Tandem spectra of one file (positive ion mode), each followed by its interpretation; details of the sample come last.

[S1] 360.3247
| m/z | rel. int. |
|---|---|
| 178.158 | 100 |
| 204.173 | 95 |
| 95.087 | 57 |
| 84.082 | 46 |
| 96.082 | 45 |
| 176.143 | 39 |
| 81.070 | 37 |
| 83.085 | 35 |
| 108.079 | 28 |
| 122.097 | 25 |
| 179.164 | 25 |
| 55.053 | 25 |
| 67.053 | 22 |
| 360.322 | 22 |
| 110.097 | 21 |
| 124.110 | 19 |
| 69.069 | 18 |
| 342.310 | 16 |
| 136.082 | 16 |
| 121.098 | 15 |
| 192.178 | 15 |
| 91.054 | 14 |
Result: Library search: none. No formula scored well. Small ions: 122.097 C8H12N+, 110.097 C7H12N+, 96.082 C6H10N+, 91.054 C7H7+, 84.082 C5H10N+, 83.085 C6H11+, 81.070 C6H9+, 69.069 C5H9+, 55.053 C4H7+. Commonly read as 84.082 (lysine or pipecolate immonium), though other structures fit. Retention 3.1 min.

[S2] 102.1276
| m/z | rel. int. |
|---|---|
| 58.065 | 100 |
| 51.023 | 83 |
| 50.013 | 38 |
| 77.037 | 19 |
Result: C6H16N+; most likely C6H15N as [M+H]+. No structure assigned. Retention 3.2 min.

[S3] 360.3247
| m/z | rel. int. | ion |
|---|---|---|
| 204.173 | 100 | C14H22N+ loss of C10H20O |
| 95.084 | 61 | C7H11+ |
| 178.159 | 52 | C12H20N+ loss of C12H22O |
| 67.054 | 49 | C5H7+ |
| 176.141 | 42 |  |
| 84.081 | 40 | C5H10N+ |
| 107.083 | 38 |  |
| 81.068 | 37 |  |
| 69.069 | 37 | C5H9+ |
| 122.095 | 34 |  |
| 278.248 | 30 | C18H32NO+ loss of C6H10 |
| 96.081 | 29 | C6H10N+ |
| 55.053 | 27 |  |
| 157.097 | 25 |  |
| 133.061 | 24 |  |
| 83.087 | 23 | C6H11+ |
| 360.322 | 19 | C24H42NO+ (precursor) |
| 137.115 | 19 |  |
| 131.083 | 19 |  |
| 205.180 | 18 |  |
| 247.110 | 17 |  |
| 119.044 | 16 |  |
Result: Tentative composition C24H42NO+. This spectrum alone may not be enough to confirm it. Retention 3.1 min.

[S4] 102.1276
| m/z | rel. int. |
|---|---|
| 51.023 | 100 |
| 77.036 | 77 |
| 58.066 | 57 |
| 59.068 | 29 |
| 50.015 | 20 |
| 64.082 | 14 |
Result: C6H16N+; most likely C6H15N as [M+H]+. No structure assigned. Retention 3.2 min.

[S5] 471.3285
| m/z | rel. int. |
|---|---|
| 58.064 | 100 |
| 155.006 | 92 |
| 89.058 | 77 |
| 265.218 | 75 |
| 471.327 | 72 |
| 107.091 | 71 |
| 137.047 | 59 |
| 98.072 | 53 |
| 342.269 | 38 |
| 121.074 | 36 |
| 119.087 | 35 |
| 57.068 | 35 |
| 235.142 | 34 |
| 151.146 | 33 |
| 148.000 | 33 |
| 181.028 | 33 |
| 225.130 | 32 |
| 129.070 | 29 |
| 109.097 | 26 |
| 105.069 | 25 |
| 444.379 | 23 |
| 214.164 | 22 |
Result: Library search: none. No formula scored well. Small ions: 129.070 C10H9+, 58.064 C3H8N+. Retention 3.3 min.

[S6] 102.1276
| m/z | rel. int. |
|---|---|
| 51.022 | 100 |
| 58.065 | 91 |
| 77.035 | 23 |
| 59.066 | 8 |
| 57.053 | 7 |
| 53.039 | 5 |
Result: C6H16N+; most likely C6H15N as [M+H]+. No structure assigned. Retention 3.3 min.

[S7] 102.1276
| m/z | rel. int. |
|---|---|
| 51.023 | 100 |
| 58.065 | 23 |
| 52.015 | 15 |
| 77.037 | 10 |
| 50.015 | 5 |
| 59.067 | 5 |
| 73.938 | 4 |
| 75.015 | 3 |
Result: C6H16N+; most likely C6H15N as [M+H]+. No structure assigned. Retention 3.2 min.

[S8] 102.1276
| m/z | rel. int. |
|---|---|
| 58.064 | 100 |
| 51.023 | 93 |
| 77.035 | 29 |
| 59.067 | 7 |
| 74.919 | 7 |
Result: C6H16N+; most likely C6H15N as [M+H]+. No structure assigned. Retention 3.1 min.

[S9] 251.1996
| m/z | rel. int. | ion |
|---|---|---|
| 55.017 | 100 | C3H3O+ loss of C13H24O |
| 55.054 | 80 | C4H7+ loss of C12H20O2 |
| 67.055 | 17 | C5H7+ loss of C11H20O2 |
| 93.068 | 15 |  |
| 83.047 | 13 |  |
| 53.038 | 13 | C4H5+ loss of C12H22O2 |
| 81.069 | 11 | C6H9+ loss of C10H18O2 |
| 181.102 | 7 |  |
| 57.075 | 7 |  |
| 80.059 | 7 |  |
| 79.054 | 6 | C6H7+ loss of C10H20O2 |
| 82.071 | 5 |  |
| 108.088 | 5 |  |
| 94.071 | 5 |  |
| 69.071 | 5 | C5H9+ loss of C11H18O2 |
| 91.054 | 4 | C7H7+ loss of C9H20O2 |
| 95.085 | 4 |  |
| 70.063 | 3 |  |
| 71.066 | 3 |  |
| 102.949 | 2 |  |
| 92.055 | 2 |  |
| 85.032 | 1 |  |
Result: Tentative composition C16H27O2+. Retention 3.2 min.

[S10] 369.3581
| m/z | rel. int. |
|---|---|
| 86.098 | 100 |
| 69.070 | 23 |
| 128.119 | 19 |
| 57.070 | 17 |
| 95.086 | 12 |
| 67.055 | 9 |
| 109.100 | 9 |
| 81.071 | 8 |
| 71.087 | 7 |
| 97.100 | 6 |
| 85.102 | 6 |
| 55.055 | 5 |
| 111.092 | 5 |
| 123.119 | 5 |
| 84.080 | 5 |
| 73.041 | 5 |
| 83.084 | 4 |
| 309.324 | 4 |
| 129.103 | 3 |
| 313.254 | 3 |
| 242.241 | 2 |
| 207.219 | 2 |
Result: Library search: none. Ranked ion formulas (unconfirmed): C21H45N4O+ (score 0.13, explains 87%). Small ions: 111.092 C6H11N2+, 97.100 C7H13+, 95.086 C7H11+, 86.098 C5H12N+, 85.102 C6H13+, 81.071 C6H9+, 71.087 C5H11+, 69.070 C5H9+, 67.055 C5H7+, 57.070 C4H9+, 55.055 C4H7+. Commonly read as 86.098 (leucine or isoleucine immonium), though other structures fit. Retention 3.1 min.

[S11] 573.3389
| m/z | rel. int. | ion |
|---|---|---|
| 573.335 | 100 | C31H50NaO8+ (precursor) |
| 483.303 | 35 | C28H44NaO5+ loss of C3H6O3 |
| 513.313 | 33 |  |
| 423.289 | 22 |  |
| 109.102 | 19 | C8H13+ |
| 514.328 | 13 |  |
| 484.310 | 12 |  |
| 69.071 | 12 | C5H9+ |
| 111.115 | 9 | C8H15+ |
| 303.117 | 8 |  |
| 543.319 | 7 |  |
| 237.227 | 7 |  |
| 292.182 | 7 |  |
| 95.050 | 6 | C6H7O+ |
| 445.298 | 6 | C27H41O5+ loss of C4H9NaO3 |
| 163.147 | 6 | C12H19+ |
| 142.108 | 5 |  |
| 175.148 | 5 | C13H19+ |
| 380.296 | 5 |  |
| 527.388 | 5 |  |
| 215.123 | 5 |  |
| 133.064 | 5 | C9H9O+ |
Result: Tentative composition C31H50NaO8+. Retention 3.2 min.

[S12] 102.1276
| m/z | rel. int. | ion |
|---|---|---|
| 58.065 | 100 | C3H8N+ loss of C3H8 |
| 51.023 | 29 |  |
| 77.039 | 27 |  |
| 52.026 | 14 |  |
| 74.921 | 10 |  |
| 53.038 | 3 |  |
Result: C6H16N+; most likely C6H15N as [M+H]+. No structure assigned. Likely class: Organonitrogen compounds. Retention 3.2 min.
Chance of each structure: Triethylamine, CCN(CC)CC as [M+H]+: 0.41 | trimethyl(propyl)azanium, CCC[N+](C)(C)C as [M]+: 0.06 | N,N-dimethylbutylamine, CCCCN(C)C as [M+H]+: 0.05 | hexylamine, CCCCCCN as [M+H]+: 0.03 | something else: 0.45

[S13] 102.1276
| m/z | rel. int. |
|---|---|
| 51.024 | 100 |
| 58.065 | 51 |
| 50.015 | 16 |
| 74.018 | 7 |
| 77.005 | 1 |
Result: C6H16N+; most likely C6H15N as [M+H]+. No structure assigned. Retention 3.2 min.

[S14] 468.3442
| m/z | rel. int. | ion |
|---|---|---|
| 104.106 | 100 | C5H14NO+ |
| 86.095 | 51 | C5H12N+ |
| 184.072 | 34 | C5H15NO4P+ |
| 124.999 | 25 | C2H6O4P+ |
| 166.061 | 11 |  |
| 60.081 | 9 | C3H10N+ |
| 71.084 | 9 | C5H11+ |
| 58.063 | 8 |  |
| 57.068 | 8 | C4H9+ |
| 57.033 | 4 |  |
| 72.081 | 3 |  |
| 87.098 | 3 |  |
| 185.081 | 3 |  |
| 105.111 | 3 |  |
| 71.046 | 3 |  |
| 75.043 | 3 |  |
| 85.101 | 2 |  |
| 125.998 | 2 |  |
| 83.082 | 2 |  |
| 69.069 | 2 |  |
| 80.972 | 2 |  |
| 98.983 | 2 |  |
Result: Likely the lipid LPC O-15:0 (C23H50NO6P, [M+H]+). Retention 3.3 min.

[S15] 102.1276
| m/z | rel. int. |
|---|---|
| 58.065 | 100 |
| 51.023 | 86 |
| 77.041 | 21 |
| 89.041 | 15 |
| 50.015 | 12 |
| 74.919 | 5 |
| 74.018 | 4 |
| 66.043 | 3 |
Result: C6H16N+; most likely C6H15N as [M+H]+. No structure assigned. Retention 3.2 min.

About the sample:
Study organism: Marine sponges, algae and tunicates
Study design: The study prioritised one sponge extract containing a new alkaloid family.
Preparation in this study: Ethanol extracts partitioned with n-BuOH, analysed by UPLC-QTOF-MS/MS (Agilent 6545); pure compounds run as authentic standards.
Method: UPLC-QTOF MS/MS, Agilent 6545
Material: marine sponge n-BuOH extract
Extract: n-BuOH partition of EtOH extract
Study: Marine Specimens Lab
MassIVE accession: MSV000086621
